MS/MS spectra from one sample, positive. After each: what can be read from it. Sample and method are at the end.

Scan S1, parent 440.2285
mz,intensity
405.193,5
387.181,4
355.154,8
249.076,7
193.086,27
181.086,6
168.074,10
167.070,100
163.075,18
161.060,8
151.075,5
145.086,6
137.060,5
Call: [M+NH4]+ of C22H30O8; best candidate, uncertain: 5,5'-Dimethoxysecoisolariciresinol, COc1cc(CC(CO)C(CO)Cc2cc(OC)c(O)c(OC)c2)cc(OC)c1O. Class: Dibenzylbutane lignans. RT 2.7 min.
Structure candidates for C22H30O8 [M+NH4]+, most likely first: 0.52 5,5'-Dimethoxysecoisolariciresinol, COc1cc(CC(CO)C(CO)Cc2cc(OC)c(O)c(OC)c2)cc(OC)c1O | 0.48 none of these
Fragment ions: 137.060: C8H9O2+ | 145.086: C7H13O3+ | 151.075: C9H11O2+ | 161.060: C10H9O2+ | 163.075: C10H11O2+ | 167.070: C9H11O3+ | 181.086: C10H13O3+ | 193.086: C11H13O3+ | 249.076: C13H13O5+ | 355.154: C21H23O5+ (loss of CH11NO3) | 387.181: C22H27O6+ (loss of 2 H2O + NH3) | 405.193: C22H29O7+ (loss of H2O + NH3)

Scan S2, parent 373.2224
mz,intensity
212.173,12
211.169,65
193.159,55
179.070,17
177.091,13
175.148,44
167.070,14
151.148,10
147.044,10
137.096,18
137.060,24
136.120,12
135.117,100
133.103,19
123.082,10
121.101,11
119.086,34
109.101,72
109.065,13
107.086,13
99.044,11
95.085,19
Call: Likely formula C19H32O7 ([M+H]+, ion C19H33O7+). Class: Fatty Acyls. RT 2.7 min.
Structure candidates for C19H32O7 [M+H]+, most likely first: 0.12 CC1=CC(=O)CC(C)(C)C1CCC(C)OC1OC(CO)C(O)C(O)C1O | 0.88 none of these
Fragment ions: 95.085: C7H11+ | 99.044: C5H7O2+ | 107.086: C8H11+ | 109.065: C7H9O+ | 109.101: C8H13+ | 119.086: C9H11+ | 121.101: C9H13+ | 135.117: C10H15+ | 137.060: C8H9O2+ | 137.096: C9H13O+ | 147.044: C9H7O2+ | 151.148: C11H19+ | 167.070: C9H11O3+ | 175.148: C13H19+ | 177.091: C11H13O2+ | 179.070: C10H11O3+ | 193.159: C13H21O+ | 211.169: C13H23O2+

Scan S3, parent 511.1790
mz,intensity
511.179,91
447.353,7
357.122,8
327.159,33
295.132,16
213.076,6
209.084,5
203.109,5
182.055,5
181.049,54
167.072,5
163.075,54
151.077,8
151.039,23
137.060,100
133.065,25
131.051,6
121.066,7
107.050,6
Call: Ion formula probably C24H31O12+. This scan alone may not settle the call. RT 2.7 min.
Fragment ions: 107.050: C7H7O+ | 121.066: C8H9O+ | 133.065: C9H9O+ | 137.060: C8H9O2+ | 151.039: C8H7O3+ | 163.075: C10H11O2+ | 181.049: C9H9O4+ | 213.076: C10H13O5+ | 295.132: C19H19O3+ | 327.159: C20H23O4+ | 511.179: C24H31O12+ precursor

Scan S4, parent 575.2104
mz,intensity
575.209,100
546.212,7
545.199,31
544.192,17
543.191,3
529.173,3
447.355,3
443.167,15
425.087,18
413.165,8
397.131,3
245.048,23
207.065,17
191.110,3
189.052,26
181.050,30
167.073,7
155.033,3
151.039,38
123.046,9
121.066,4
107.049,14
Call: Ion formula probably C27H36NaO12+. RT 2.7 min.
Fragment ions: 107.049: C7H7O+ | 121.066: C8H9O+ | 151.039: C8H7O3+ | 155.033: C7H7O4+ | 181.050: C9H9O4+ | 189.052: C9H10NaO3+ | 207.065: C11H11O4+ | 245.048: C6H13O10+ | 443.167: C22H28NaO8+ | 545.199: C26H34NaO11+ (loss of CH2O) | 575.209: C27H36NaO12+ precursor

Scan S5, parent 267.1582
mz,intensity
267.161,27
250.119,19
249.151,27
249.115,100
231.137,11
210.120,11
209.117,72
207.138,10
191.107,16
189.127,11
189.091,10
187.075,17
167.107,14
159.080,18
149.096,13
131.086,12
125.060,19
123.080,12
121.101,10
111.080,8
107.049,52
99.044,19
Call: Composition C15H23O4+; not identified further. RT 2.7 min.
Fragment ions: 99.044: C5H7O2+ | 107.049: C7H7O+ | 111.080: C7H11O+ | 121.101: C9H13+ | 123.080: C8H11O+ | 125.060: C7H9O2+ | 131.086: C10H11+ | 149.096: C10H13O+ | 167.107: C10H15O2+ | 187.075: C12H11O2+ (loss of C3H12O2) | 189.091: C12H13O2+ (loss of C3H10O2) | 189.127: C13H17O+ (loss of C2H6O3) | 191.107: C12H15O2+ (loss of C3H8O2) | 207.138: C13H19O2+ (loss of C2H4O2) | 209.117: C12H17O3+ (loss of C3H6O) | 231.137: C15H19O2+ (loss of 2 H2O) | 267.161: C15H23O4+ precursor

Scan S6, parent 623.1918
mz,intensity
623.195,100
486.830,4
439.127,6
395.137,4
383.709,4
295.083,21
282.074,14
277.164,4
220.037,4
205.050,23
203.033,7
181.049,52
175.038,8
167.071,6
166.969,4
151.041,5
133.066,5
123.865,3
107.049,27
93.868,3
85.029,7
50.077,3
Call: Ion formula probably C27H36NaO15+. Another ion of the same compound would help confirm this. RT 2.7 min.
Fragment ions: 85.029: C4H5O2+ | 107.049: C7H7O+ | 133.066: C9H9O+ | 167.071: C9H11O3+ | 175.038: C10H7O3+ | 181.049: C9H9O4+ | 205.050: C11H9O4+ | 277.164: C13H25O6+ | 295.083: C14H15O7+ | 395.137: C12H27O14+ | 439.127: C20H23O11+ | 623.195: C27H36NaO15+ precursor

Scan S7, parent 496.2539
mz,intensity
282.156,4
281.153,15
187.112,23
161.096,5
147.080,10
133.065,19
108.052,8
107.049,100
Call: Tentatively OCC1OC(OC(CCc2ccc(O)cc2)CC(O)CCc2ccc(O)cc2)C(O)C(O)C1O or a related isomer (C25H34O9, [M+NH4]+). RT 2.7 min.
Structure candidates for C25H34O9 [M+NH4]+, most likely first: 0.52 OCC1OC(OC(CCc2ccc(O)cc2)CC(O)CCc2ccc(O)cc2)C(O)C(O)C1O | 0.06 OCC1OC(OC(CCc2ccc(O)cc2)C(O)CCCc2ccc(O)cc2)C(O)C(O)C1O | 0.42 none of these
Fragment ions: 107.049: C7H7O+ | 133.065: C9H9O+ | 147.080: C10H11O+ | 161.096: C11H13O+ | 187.112: C13H15O+

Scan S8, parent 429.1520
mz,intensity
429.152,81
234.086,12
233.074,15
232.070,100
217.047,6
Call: [M+Na]+ of C21H26O8; best candidate, uncertain: COc1cc(C(O)C(CO)Oc2c(OC)cc(C=CCO)cc2OC)ccc1O. RT 2.7 min.
Structure candidates for C21H26O8 [M+Na]+, most likely first: 0.59 COc1cc(C(O)C(CO)Oc2c(OC)cc(C=CCO)cc2OC)ccc1O | 0.04 COc1ccc(C(O)C(CO)Oc2c(OC)cc(C=CCO)cc2OC)cc1O | 0.37 none of these
Fragment ions: 217.047: C10H10NaO4+ | 429.152: C21H26NaO8+ precursor

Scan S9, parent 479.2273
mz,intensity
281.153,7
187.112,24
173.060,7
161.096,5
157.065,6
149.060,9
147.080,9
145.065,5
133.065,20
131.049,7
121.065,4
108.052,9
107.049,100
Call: Tentatively OCC1OC(OC(CCc2ccc(O)cc2)CC(O)CCc2ccc(O)cc2)C(O)C(O)C1O or a related isomer (C25H34O9, [M+H]+). RT 2.7 min.
Structure candidates for C25H34O9 [M+H]+, most likely first: 0.59 OCC1OC(OC(CCc2ccc(O)cc2)CC(O)CCc2ccc(O)cc2)C(O)C(O)C1O | 0.05 OCC1OC(OC(CCCCc2ccc(O)c(O)c2)CCc2ccc(O)cc2)C(O)C(O)C1O | 0.36 none of these
Fragment ions: 107.049: C7H7O+ | 121.065: C8H9O+ | 131.049: C9H7O+ | 133.065: C9H9O+ | 145.065: C10H9O+ | 147.080: C10H11O+ | 149.060: C9H9O2+ | 157.065: C11H9O+ | 161.096: C11H13O+ | 173.060: C11H9O2+ | 187.112: C13H15O+ | 281.153: C19H21O2+

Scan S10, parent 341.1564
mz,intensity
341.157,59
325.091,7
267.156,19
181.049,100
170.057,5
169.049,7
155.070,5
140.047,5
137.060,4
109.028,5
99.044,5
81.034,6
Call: Ion formula probably C15H26NaO7+. Another ion of the same compound would help confirm this. RT 2.8 min.
Fragment ions: 81.034: C5H5O+ | 99.044: C5H7O2+ | 109.028: C6H5O2+ | 137.060: C8H9O2+ | 155.070: C8H11O3+ | 169.049: C8H9O4+ | 181.049: C9H9O4+ | 267.156: C13H24NaO4+ (loss of C2H2O3) | 341.157: C15H26NaO7+ precursor

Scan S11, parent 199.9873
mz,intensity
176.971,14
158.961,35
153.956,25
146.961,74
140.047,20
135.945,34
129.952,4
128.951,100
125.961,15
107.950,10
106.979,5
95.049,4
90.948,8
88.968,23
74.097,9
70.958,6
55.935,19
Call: Reads as inorganic or metal-containing ion. RT 2.8 min.

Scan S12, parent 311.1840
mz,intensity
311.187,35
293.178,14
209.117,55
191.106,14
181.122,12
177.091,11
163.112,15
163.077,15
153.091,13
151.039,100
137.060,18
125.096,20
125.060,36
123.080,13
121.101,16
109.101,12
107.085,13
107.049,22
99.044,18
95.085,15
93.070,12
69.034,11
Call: Ion formula probably C17H27O5+. RT 2.8 min.
Fragment ions: 69.034: C4H5O+ | 93.070: C7H9+ | 95.085: C7H11+ | 99.044: C5H7O2+ | 107.049: C7H7O+ | 107.085: C8H11+ | 109.101: C8H13+ | 121.101: C9H13+ | 123.080: C8H11O+ | 125.060: C7H9O2+ | 125.096: C8H13O+ | 137.060: C8H9O2+ | 151.039: C8H7O3+ | 153.091: C9H13O2+ | 163.112: C11H15O+ | 177.091: C11H13O2+ | 181.122: C11H17O2+ | 191.106: C12H15O2+ | 209.117: C12H17O3+ | 311.187: C17H27O5+ precursor

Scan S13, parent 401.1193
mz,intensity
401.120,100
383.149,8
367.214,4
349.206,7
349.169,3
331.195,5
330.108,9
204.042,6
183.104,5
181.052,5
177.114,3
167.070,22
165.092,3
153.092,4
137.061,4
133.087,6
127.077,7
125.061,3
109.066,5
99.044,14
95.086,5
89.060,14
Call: Ion formula probably C19H22NaO8+. Another ion of the same compound would help confirm this. RT 2.8 min.
Fragment ions: 89.060: C4H9O2+ | 95.086: C7H11+ | 99.044: C5H7O2+ | 109.066: C7H9O+ | 125.061: C7H9O2+ | 137.061: C8H9O2+ | 167.070: C9H11O3+ | 401.120: C19H22NaO8+ precursor

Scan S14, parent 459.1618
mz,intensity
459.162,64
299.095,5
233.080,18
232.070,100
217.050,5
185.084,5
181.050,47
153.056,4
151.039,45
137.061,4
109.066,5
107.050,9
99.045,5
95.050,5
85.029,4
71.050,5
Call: Likely formula C22H28O9 ([M+Na]+, ion C22H28NaO9+). This scan alone may not settle the call. RT 2.8 min.
Structure candidates for C22H28O9 [M+Na]+, most likely first: 0.36 COc1cc(C(O)C(CO)Oc2c(OC)cc(C=CCO)cc2OC)cc(OC)c1O | 0.64 none of these
Fragment ions: 71.050: C4H7O+ | 85.029: C4H5O2+ | 95.050: C6H7O+ | 99.045: C5H7O2+ | 107.050: C7H7O+ | 109.066: C7H9O+ | 151.039: C8H7O3+ | 181.050: C9H9O4+ | 217.050: C12H9O4+ | 459.162: C22H28NaO9+ precursor

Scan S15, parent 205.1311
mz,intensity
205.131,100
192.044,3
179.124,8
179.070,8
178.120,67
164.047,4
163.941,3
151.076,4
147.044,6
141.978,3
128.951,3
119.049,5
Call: Composition C10H18N2NaO+; not identified further. This scan alone may not settle the call. RT 2.8 min.
Fragment ions: 178.120: C9H17NNaO+ (loss of HCN) | 205.131: C10H18N2NaO+ precursor

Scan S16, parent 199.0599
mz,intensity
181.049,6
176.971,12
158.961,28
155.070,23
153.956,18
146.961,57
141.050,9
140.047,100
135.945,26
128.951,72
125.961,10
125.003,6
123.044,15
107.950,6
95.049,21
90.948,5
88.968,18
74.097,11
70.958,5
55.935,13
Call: Likely formula C9H10O5 ([M+H]+, ion C9H11O5+). Much of the strong signal is not assigned to this ion. RT 2.8 min.

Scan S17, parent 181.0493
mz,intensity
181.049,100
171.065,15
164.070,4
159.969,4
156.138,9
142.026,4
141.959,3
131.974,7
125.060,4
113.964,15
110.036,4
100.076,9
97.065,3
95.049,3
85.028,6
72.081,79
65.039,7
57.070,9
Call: Composition C9H9O4+; not identified further. Much of the strong signal is not assigned to this ion. RT 2.8 min.

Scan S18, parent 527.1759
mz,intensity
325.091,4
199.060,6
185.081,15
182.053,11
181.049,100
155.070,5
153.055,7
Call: Tentatively COc1cc(C(=O)OCC2OC(Oc3cc(OC)c(OC)c(OC)c3)C(O)C(O)C2O)cc(OC)c1O or a related isomer (C24H30O13, [M+H]+). Class: Tannins. RT 2.8 min.
Structure candidates for C24H30O13 [M+H]+, most likely first: 0.12 COc1cc(C(=O)OCC2OC(Oc3cc(OC)c(OC)c(OC)c3)C(O)C(O)C2O)cc(OC)c1O | 0.04 COc1cc(OC)c(OC2OC(COC(=O)c3cc(OC)c(O)c(OC)c3)C(O)C(O)C2O)c(OC)c1 (in silico) | 0.84 none of these
Fragment ions: 153.055: C8H9O3+ | 155.070: C8H11O3+ | 181.049: C9H9O4+ | 185.081: C9H13O4+ | 199.060: C9H11O5+ | 325.091: C15H17O8+

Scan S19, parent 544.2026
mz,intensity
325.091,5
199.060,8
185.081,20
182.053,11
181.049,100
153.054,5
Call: Tentatively COc1cc(C(=O)OCC2OC(Oc3cc(OC)c(OC)c(OC)c3)C(O)C(O)C2O)cc(OC)c1O or a related isomer (C24H30O13, [M+NH4]+). Class: Tannins. RT 2.8 min.
Structure candidates for C24H30O13 [M+NH4]+, most likely first: 0.38 COc1cc(C(=O)OCC2OC(Oc3cc(OC)c(OC)c(OC)c3)C(O)C(O)C2O)cc(OC)c1O | 0.62 none of these
Fragment ions: 153.054: C8H9O3+ | 181.049: C9H9O4+ | 185.081: C9H13O4+ | 199.060: C9H11O5+ | 325.091: C15H17O8+

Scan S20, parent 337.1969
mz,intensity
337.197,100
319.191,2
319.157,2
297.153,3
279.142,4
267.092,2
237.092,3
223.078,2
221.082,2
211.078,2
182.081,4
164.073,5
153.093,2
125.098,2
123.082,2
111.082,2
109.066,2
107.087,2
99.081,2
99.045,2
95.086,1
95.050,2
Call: Fragments with one fitting formula: 111.082 C7H11O+, 109.066 C7H9O+, 107.087 C8H11+, 99.081 C6H11O+, 99.045 C5H7O2+, 95.086 C7H11+, 95.050 C6H7O+. Formula: undetermined. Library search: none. RT 2.9 min.

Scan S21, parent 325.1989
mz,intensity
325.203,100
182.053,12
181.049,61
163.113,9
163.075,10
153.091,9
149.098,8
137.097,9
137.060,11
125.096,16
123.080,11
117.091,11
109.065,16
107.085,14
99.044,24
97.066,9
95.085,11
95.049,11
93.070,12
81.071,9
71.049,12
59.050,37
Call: Ion formula probably C18H29O5+. This scan alone may not settle the call. RT 2.9 min.
Fragment ions: 59.050: C3H7O+ | 71.049: C4H7O+ | 81.071: C6H9+ | 93.070: C7H9+ | 95.049: C6H7O+ | 95.085: C7H11+ | 97.066: C6H9O+ | 99.044: C5H7O2+ | 107.085: C8H11+ | 109.065: C7H9O+ | 117.091: C6H13O2+ | 123.080: C8H11O+ | 125.096: C8H13O+ | 137.060: C8H9O2+ | 137.097: C9H13O+ | 153.091: C9H13O2+ | 163.075: C10H11O2+ | 181.049: C9H9O4+ | 325.203: C18H29O5+ precursor

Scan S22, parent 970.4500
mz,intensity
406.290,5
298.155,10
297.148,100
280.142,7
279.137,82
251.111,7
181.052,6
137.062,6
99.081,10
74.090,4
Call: Likely formula C25H32O9 ([2M+NH4]+, ion C50H68NO18+). Another ion of the same compound would help confirm this. RT 2.9 min.
Fragment ions: 99.081: C6H11O+ | 251.111: C10H19O7+ | 279.137: C19H19O2+ | 297.148: C19H21O3+

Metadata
Sample origin: Homo sapiens
Instrument: Q Exactive
Preparation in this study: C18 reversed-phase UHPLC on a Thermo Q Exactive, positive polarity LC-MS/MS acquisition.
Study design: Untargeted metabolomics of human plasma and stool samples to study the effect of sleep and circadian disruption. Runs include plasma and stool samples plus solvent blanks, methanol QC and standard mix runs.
Method: C18 RP-UHPLC, positive mode, Q Exactive
Material: feces
Study: ONR HumanStudy
Repository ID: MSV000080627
